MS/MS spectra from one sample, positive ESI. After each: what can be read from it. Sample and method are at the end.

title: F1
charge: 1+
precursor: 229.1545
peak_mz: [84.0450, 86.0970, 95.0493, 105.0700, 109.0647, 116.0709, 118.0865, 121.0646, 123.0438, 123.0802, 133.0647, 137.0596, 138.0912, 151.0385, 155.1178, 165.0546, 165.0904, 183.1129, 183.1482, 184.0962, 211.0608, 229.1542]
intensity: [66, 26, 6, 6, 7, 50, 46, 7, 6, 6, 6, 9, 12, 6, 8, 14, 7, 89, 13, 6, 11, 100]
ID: Mass differences fit C2H6O to 183.1129, C3H9NO2 to 138.0912. Assigned ions: 183.1129 C9H15N2O2+, 138.0912 C8H12NO+, 118.0865 C5H12NO2+, 116.0709 C5H10NO2+, 86.0970 C5H12N+, 84.0450 C4H6NO+. Likely formula C11H20N2O3 ([M+H]+, ion C11H21N2O3+). Class: Carboxylic acids and derivatives. Confidence 0.85. Elutes at 2.0 min.

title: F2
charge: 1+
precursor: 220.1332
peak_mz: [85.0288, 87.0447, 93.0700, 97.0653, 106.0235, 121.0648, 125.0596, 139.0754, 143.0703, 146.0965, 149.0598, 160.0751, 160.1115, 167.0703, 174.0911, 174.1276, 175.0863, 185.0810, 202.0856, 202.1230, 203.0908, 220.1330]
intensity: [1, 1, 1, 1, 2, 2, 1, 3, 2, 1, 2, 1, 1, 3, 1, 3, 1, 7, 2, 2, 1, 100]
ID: Mass differences fit H2O to 202.1230, CH2O2 to 174.1276, C2H6O to 174.0911, C2H4O2 to 160.1115. Fragment formulas: 202.1230 C13H16NO+, 174.1276 C12H16N+, 139.0754 C8H11O2+. Likely formula C13H17NO2 ([M+H]+, ion C13H18NO2+). Confidence 0.78. Elutes at 2.1 min.

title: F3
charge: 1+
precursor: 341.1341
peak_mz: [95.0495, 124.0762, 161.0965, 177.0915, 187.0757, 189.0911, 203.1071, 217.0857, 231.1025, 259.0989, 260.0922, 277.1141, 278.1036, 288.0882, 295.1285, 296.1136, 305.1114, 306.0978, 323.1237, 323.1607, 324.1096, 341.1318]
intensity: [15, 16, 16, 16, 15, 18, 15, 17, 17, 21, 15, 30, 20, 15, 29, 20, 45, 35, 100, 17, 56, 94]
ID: Mass differences fit H2O to 323.1237, H2O + NH3 to 306.0978, CH3NO to 296.1136, CH2O2 to 295.1285. Low-mass fragments fit 124.0762 C7H10NO+, 95.0495 C6H7O+. Elutes at 2.2 min.

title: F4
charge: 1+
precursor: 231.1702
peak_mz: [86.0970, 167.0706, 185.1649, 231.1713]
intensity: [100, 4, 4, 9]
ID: Assigned ions: 185.1649 C10H21N2O+, 86.0970 C5H12N+. [M+H]+ of C11H22N2O3; a weak lead is H-Ile-Val-OH, CCC(C)C(N)C(=O)NC(C(=O)O)C(C)C or something close to it. Class: Carboxylic acids and derivatives. Confidence 0.53. Elutes at 2.2 min.
Candidates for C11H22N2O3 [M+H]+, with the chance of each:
  H-Ile-Val-OH, CCC(C)C(N)C(=O)NC(C(=O)O)C(C)C 48%
  Leucylvaline, CC(C)CC(N)C(=O)NC(C(=O)O)C(C)C 6%
  not listed 46%

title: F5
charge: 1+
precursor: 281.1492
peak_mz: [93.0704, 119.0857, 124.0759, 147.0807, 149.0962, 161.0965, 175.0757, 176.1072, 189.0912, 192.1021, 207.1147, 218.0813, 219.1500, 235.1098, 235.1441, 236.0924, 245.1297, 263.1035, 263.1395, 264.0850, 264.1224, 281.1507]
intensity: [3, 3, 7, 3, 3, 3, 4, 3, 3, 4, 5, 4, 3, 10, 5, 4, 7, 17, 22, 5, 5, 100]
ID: Mass differences fit NH3 to 264.1224, H2O to 263.1395, 2 H2O to 245.1297, CH2O2 to 235.1441. Peaks explained: 264.1224 C14H18NO4+, 263.1395 C14H19N2O3+, 245.1297 C14H17N2O2+, 124.0759 C7H10NO+. Ion formula probably C14H21N2O4+. Confidence 0.90. Elutes at 2.2 min.

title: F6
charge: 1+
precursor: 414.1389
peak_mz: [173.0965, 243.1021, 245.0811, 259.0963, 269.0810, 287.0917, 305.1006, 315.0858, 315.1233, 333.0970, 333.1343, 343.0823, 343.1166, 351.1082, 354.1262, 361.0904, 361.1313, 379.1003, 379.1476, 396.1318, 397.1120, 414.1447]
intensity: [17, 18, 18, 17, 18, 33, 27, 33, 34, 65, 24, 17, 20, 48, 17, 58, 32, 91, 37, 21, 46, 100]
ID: Mass differences fit NH3 to 397.1120. Elutes at 2.3 min.

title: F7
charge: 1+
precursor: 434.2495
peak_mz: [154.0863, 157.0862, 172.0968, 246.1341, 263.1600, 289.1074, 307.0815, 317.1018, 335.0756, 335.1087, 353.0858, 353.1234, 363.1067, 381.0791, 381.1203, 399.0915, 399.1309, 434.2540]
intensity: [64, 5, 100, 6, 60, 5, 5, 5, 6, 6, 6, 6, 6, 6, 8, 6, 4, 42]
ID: Low-mass fragments fit 172.0968 C8H14NO3+, 154.0863 C8H12NO2+. Ranked ion formulas (unconfirmed): C19H36N3O8+, score 0.08. Elutes at 2.4 min.

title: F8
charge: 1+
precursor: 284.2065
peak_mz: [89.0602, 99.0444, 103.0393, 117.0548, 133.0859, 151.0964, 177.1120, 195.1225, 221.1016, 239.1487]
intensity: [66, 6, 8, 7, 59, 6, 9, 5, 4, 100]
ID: Mass differences fit C2H7N to 239.1487. Assigned ions: 239.1487 C10H23O6+, 151.0964 C6H15O4+, 133.0859 C6H13O3+, 117.0548 C5H9O3+, 103.0393 C4H7O3+, 89.0602 C4H9O2+. [M+NH4]+ of C12H26O6; best candidate, uncertain: 3,6,9,12,15-Pentaoxaheptadecan-1-ol, CCOCCOCCOCCOCCOCCO. Class: Organooxygen compounds. Confidence 0.54. Elutes at 2.4 min.
Candidates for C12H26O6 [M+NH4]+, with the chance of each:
  3,6,9,12,15-Pentaoxaheptadecan-1-ol, CCOCCOCCOCCOCCOCCO 54%
  not listed 46%

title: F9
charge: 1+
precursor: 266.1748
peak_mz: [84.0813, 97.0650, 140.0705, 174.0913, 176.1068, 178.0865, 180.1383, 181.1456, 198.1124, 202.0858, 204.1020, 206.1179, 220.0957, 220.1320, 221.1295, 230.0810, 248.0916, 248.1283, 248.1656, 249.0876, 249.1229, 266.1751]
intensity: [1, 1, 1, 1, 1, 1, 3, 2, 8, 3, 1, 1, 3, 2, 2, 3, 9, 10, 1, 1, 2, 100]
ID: Mass differences fit H2O to 248.1656, C5H8 to 198.1124. Assigned ions: 248.1656 C15H22NO2+, 198.1124 C10H16NO3+, 180.1383 C11H18NO+. The ion is C15H24NO3+. Elutes at 2.5 min.

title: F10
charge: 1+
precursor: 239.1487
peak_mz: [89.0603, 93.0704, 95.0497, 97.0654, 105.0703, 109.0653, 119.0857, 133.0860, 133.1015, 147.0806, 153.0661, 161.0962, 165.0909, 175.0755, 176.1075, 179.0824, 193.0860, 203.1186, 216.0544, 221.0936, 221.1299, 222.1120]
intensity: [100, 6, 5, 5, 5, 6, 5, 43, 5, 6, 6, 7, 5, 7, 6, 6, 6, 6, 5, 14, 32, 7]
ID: Low-mass fragments fit 153.0661 C7H9N2O2+, 133.1015 C10H13+, 133.0860 C6H13O3+, 109.0653 C7H9O+, 105.0703 C8H9+, 95.0497 C6H7O+, 93.0704 C7H9+, 89.0603 C4H9O2+. Possible markers: 133.0860 (polyethylene glycol unit), 89.0603 (polyethylene glycol unit). Elutes at 2.5 min.

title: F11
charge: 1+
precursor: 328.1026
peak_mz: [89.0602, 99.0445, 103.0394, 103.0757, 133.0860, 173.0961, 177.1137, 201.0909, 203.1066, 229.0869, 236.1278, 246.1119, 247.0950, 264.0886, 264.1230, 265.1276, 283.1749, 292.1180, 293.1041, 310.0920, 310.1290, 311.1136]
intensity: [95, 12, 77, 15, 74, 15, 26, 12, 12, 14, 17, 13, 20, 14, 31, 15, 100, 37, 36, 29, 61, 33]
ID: Mass differences fit H2O to 310.0920. Low-mass fragments fit 133.0860 C6H13O3+, 103.0757 C5H11O2+, 103.0394 C4H7O3+, 99.0445 C5H7O2+, 89.0602 C4H9O2+. Possible markers: 133.0860 (polyethylene glycol unit), 89.0602 (polyethylene glycol unit). Elutes at 2.6 min.

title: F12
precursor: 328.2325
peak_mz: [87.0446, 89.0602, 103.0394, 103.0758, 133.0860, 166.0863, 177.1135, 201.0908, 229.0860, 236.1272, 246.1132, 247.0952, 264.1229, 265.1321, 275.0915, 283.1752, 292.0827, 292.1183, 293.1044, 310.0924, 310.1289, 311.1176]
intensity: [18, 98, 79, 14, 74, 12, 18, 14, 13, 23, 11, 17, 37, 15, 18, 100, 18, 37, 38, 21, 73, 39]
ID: Mass differences fit C2H7N to 283.1752. Likely formula C14H30O7 ([M+NH4]+, ion C14H34NO7+). Elutes at 2.6 min.

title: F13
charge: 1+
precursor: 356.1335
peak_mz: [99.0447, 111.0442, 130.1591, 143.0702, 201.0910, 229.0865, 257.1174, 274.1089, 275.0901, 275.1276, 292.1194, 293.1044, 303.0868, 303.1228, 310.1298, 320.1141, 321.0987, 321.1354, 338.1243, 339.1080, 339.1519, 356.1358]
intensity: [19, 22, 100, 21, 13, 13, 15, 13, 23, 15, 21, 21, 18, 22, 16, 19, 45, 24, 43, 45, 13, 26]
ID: Mass differences fit NH3 to 339.1080, H2O to 338.1243, 2 H2O to 320.1141, CH2O2 to 310.1298. Fragments: 339.1080 C16H19O8+, 338.1243 C16H20NO7+. Ion formula probably C16H22NO8+. Elutes at 2.8 min.

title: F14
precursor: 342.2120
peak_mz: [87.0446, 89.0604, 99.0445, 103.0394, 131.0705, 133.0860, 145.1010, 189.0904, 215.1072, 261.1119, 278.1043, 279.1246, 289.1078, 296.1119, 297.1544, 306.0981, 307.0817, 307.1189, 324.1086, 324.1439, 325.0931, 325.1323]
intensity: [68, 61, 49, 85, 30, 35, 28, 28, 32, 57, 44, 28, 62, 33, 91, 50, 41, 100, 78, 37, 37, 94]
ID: Mass differences fit C2H7N to 297.1544. Assigned ions: 297.1544 C12H25O8+, 133.0860 C6H13O3+, 103.0394 C4H7O3+, 99.0445 C5H7O2+, 89.0604 C4H9O2+, 87.0446 C4H7O2+. Likely formula C14H28O8 ([M+NH4]+, ion C14H32NO8+). Much of the strong signal is not assigned to this ion. Elutes at 3.0 min.

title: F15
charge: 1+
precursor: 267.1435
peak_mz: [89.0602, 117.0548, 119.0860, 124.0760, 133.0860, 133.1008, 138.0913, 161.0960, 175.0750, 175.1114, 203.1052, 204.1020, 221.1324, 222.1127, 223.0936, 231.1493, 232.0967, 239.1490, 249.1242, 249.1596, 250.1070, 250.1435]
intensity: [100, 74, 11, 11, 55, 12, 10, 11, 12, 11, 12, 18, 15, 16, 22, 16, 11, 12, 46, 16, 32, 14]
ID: Mass differences fit CO to 239.1490. Low-mass fragments fit 138.0913 C8H12NO+, 133.0860 C6H13O3+, 124.0760 C7H10NO+, 119.0860 C9H11+, 117.0548 C5H9O3+, 89.0602 C4H9O2+. Possible markers: 133.0860 (polyethylene glycol unit), 89.0602 (polyethylene glycol unit). Ranked ion formulas (unconfirmed): C11H23O7+, score 0.30. Elutes at 3.2 min.

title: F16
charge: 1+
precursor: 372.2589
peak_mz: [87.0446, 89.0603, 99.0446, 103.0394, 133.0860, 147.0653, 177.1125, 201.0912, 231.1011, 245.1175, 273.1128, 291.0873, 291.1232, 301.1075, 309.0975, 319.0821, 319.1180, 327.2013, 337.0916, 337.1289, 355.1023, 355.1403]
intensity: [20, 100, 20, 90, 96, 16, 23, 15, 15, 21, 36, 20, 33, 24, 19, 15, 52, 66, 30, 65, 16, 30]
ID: Mass differences fit C2H7N to 327.2013. Likely formula C16H34O8 ([M+NH4]+, ion C16H38NO8+). Much of the strong signal is not assigned to this ion. Elutes at 3.3 min.

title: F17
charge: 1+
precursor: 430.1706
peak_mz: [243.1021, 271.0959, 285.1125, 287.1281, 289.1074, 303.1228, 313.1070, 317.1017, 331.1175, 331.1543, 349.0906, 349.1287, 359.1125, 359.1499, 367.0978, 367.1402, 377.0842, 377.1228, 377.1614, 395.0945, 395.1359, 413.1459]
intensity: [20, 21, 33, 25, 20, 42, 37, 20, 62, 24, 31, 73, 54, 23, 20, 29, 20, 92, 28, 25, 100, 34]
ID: Mass differences fit NH3 to 413.1459. Fragment formulas: 377.1228 C19H21O8+, 359.1125 C19H19O7+, 349.1287 C18H21O7+, 331.1175 C18H19O6+, 313.1070 C18H17O5+, 303.1228 C17H19O5+. Likely formula C19H24O10 ([M+NH4]+, ion C19H28NO10+). Confidence 0.97. Elutes at 3.4 min.

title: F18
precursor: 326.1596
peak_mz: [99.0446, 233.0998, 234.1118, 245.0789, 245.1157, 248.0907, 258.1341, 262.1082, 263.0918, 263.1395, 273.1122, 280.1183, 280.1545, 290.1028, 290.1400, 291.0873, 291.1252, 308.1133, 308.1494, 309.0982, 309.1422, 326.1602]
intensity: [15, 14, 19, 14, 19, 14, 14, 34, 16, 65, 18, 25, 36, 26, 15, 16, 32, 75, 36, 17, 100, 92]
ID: Mass differences fit H2O to 308.1494, 2 H2O to 290.1400, CH2O2 to 280.1545, C2H6O to 280.1183. Ion formula probably C16H24NO6+. This spectrum alone may not be enough to confirm it. Confidence 0.66. Elutes at 3.5 min.

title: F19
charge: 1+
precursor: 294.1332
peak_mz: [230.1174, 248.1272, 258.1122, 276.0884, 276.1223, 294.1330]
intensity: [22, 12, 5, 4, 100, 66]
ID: Mass differences fit H2O to 276.1223, CH2O2 to 248.1272, CH2O2 + H2O to 230.1174. Peaks explained: 258.1122 C15H16NO3+, 230.1174 C14H16NO2+. Likely formula C15H19NO5 ([M+H]+, ion C15H20NO5+). Elutes at 3.5 min.

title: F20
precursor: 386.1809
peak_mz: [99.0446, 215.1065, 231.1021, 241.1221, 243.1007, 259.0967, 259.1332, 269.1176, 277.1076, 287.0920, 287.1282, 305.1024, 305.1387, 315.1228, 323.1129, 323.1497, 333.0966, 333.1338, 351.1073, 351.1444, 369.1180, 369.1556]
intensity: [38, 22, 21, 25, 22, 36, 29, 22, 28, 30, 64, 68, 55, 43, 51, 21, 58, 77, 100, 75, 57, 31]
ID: Mass differences fit NH3 to 369.1556, H2O + NH3 to 351.1444. Likely formula C18H24O8 ([M+NH4]+, ion C18H28NO8+). Confidence 0.98. Elutes at 3.6 min.

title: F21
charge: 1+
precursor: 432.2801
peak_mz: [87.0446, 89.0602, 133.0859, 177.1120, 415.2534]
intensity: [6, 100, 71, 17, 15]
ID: Mass differences fit NH3 to 415.2534. Assigned ions: 177.1120 C8H17O4+, 133.0859 C6H13O3+, 89.0602 C4H9O2+. Likely Nonaethylene glycol, OCCOCCOCCOCCOCCOCCOCCOCCOCCO (C18H38O10, [M+NH4]+). Class: Organooxygen compounds. Confidence 0.88. Elutes at 3.8 min.
Candidates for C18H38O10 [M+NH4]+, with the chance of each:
  Nonaethylene glycol, OCCOCCOCCOCCOCCOCCOCCOCCOCCO 88%
  not listed 12%

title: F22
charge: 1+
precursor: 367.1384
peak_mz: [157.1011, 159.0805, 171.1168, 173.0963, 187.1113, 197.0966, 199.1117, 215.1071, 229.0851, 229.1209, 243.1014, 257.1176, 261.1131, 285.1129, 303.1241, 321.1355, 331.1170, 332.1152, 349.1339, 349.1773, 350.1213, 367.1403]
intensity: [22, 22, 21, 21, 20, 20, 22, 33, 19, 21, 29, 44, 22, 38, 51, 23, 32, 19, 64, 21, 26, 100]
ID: Mass differences fit 2 H2O to 331.1170, CH2O2 + H2O to 303.1241. Likely formula C18H22O8 ([M+H]+, ion C18H23O8+). Confidence 0.86. Elutes at 3.9 min.

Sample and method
Source given for the study: environmental samples
MS platform: Q Exactive
Material: seawater dissolved organic matter
Depth (m): 10
Setting: reef
Extract: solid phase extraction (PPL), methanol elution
Method: C18 reverse phase, Q Exactive
Data set: DOM samples from Aruba 2019
